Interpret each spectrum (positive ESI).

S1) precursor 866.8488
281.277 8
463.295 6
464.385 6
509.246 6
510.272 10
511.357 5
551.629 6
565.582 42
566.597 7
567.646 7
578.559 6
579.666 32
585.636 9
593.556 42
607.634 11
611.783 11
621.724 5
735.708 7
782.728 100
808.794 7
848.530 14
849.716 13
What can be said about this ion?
Tentative composition C55H112NO5+. A better scan would help confirm this. Eluted at 75.8 min.

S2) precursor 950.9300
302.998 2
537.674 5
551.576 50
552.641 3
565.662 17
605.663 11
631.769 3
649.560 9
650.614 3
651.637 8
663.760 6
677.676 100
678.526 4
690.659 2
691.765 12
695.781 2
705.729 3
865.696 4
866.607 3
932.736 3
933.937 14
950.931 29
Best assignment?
Tentative composition C61H122NO5+. The selected precursor is its M+2 isotope peak. Eluted at 75.8 min.

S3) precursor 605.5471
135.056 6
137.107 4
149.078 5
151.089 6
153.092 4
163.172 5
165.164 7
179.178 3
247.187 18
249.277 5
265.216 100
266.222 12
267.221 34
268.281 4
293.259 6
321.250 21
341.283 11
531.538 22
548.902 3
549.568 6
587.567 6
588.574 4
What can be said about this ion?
Tentative composition C39H73O4+. Eluted at 75.8 min.

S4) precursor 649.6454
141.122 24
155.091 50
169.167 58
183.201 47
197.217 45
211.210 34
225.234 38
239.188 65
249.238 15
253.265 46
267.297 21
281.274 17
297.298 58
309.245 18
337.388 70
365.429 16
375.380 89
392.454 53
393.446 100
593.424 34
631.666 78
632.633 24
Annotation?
Tentative composition C43H85O3+. A better scan would help confirm this. Some main peaks are unassigned, so the spectrum may be mixed. Eluted at 75.9 min.

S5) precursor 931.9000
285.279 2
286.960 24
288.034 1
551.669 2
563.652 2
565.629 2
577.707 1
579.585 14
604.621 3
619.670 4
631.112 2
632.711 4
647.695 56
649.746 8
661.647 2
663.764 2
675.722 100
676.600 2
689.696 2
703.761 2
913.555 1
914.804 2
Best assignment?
Tentative composition C61H119O5+. A better scan would help confirm this. Eluted at 76.0 min.

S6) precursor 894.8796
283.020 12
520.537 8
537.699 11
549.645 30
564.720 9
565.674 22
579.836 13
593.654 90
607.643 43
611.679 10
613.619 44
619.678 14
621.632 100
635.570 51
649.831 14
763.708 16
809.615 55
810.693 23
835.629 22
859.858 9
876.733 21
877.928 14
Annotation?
Tentative composition C57H116NO5+. A better scan would help confirm this. Eluted at 76.0 min.

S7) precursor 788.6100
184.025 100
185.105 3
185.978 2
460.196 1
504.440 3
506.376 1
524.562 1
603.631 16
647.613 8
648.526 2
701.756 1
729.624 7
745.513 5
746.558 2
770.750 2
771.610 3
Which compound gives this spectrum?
Tentative composition C44H87NO8P+. A better scan would help confirm this. Eluted at 76.1 min.

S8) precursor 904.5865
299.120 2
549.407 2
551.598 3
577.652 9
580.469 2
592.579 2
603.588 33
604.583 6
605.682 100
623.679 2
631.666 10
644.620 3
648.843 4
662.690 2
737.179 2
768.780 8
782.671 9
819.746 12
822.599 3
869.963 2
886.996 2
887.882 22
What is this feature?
Tentative composition C47H87NO13P+. Eluted at 76.1 min.

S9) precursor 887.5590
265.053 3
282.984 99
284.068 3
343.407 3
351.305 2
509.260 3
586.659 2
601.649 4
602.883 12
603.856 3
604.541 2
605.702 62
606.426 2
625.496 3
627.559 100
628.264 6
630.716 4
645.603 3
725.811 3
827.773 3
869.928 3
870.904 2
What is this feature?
Tentative composition C52H80NaO10+. A better scan would help confirm this. Eluted at 76.2 min.

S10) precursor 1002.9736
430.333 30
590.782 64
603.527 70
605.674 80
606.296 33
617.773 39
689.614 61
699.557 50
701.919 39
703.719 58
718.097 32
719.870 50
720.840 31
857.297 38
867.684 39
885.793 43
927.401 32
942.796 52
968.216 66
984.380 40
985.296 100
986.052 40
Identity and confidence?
Tentative composition C65H128NO5+. Some main peaks are unassigned, so the spectrum may be mixed. Eluted at 76.3 min.

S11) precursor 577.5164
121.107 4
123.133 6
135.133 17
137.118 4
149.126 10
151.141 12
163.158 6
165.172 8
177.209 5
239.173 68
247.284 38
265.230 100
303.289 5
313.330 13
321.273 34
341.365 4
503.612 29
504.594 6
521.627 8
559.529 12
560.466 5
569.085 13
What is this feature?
Tentative composition C37H69O4+. A better scan would help confirm this. Some main peaks are unassigned, so the spectrum may be mixed. Eluted at 76.3 min.

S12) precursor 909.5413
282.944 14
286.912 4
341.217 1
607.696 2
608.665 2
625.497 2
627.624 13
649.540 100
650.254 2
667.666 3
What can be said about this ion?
Probably PI 38:4, C47H83O13P, as [M+Na]+. Another ion of the same compound would help confirm this. Eluted at 76.7 min.

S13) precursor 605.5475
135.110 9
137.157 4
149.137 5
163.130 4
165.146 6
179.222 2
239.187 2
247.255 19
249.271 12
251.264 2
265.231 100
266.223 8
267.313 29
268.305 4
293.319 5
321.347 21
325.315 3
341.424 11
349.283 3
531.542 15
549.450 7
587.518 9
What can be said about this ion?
Tentative composition C39H73O4+. Eluted at 76.8 min.

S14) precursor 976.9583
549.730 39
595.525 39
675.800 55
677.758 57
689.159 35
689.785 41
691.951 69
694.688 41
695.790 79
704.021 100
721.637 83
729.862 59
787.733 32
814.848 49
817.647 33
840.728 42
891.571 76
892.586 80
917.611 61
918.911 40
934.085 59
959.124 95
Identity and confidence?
Tentative composition C63H126NO5+. A better scan would help confirm this. Some main peaks are unassigned, so the spectrum may be mixed. Eluted at 76.9 min.

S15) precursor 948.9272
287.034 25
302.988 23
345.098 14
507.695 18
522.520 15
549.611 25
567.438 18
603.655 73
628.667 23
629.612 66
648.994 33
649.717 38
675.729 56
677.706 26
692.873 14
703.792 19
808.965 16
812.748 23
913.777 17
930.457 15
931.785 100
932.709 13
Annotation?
Tentative composition C61H122NO5+. Eluted at 76.9 min.

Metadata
Source: Homo sapiens
Instrument: LTQ Orbitrap Velos
Preparation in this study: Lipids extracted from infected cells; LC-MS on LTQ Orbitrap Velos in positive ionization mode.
Treatment: icSARS-CoV infection
Material: cells
Method: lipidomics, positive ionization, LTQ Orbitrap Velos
Dose: MOI 5
Time: 24 h post-infection
Strain: 2B4
Data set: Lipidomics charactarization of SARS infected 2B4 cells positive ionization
